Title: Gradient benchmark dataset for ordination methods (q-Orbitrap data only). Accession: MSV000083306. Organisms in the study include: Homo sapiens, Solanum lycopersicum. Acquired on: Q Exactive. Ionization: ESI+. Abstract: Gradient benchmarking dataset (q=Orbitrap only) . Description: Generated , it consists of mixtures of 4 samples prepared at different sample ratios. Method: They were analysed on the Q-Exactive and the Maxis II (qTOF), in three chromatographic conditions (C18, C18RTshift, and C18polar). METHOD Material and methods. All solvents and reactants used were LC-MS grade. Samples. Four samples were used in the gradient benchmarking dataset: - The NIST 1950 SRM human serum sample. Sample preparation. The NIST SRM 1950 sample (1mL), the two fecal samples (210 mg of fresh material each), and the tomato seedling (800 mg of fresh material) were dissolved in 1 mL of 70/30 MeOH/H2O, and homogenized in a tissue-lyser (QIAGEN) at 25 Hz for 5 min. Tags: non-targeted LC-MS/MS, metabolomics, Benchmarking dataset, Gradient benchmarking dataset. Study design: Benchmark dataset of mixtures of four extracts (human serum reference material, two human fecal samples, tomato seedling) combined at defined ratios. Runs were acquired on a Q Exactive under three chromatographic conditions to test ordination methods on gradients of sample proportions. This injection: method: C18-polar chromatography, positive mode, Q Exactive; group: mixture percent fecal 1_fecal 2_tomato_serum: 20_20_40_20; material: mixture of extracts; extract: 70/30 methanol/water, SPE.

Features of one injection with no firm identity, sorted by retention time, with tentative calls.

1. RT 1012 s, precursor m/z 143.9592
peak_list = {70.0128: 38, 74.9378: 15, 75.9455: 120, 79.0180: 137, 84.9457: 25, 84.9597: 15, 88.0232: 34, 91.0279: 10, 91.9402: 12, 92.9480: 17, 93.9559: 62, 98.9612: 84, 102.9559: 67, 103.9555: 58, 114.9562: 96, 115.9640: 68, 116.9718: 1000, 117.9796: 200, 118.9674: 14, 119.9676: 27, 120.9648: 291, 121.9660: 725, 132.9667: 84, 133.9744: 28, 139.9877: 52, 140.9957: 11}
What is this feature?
Reads as inorganic or metal-containing ion. Estimated probability 0.80.

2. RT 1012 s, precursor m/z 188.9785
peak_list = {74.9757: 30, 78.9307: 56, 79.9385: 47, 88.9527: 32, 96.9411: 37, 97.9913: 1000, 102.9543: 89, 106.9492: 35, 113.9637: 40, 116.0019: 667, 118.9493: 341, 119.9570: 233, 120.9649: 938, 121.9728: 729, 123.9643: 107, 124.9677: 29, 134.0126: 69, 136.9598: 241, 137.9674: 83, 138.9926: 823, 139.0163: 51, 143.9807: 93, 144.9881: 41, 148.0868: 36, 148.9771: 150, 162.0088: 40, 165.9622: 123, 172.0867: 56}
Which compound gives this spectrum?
Reads as inorganic or metal-containing ion. Estimated probability 0.80.

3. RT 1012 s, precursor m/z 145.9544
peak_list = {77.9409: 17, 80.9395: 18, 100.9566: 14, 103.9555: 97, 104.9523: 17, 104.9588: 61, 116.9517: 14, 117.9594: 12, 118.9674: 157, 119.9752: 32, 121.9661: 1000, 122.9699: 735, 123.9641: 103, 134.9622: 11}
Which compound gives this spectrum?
Reads as inorganic or metal-containing ion. Estimated probability 0.80.
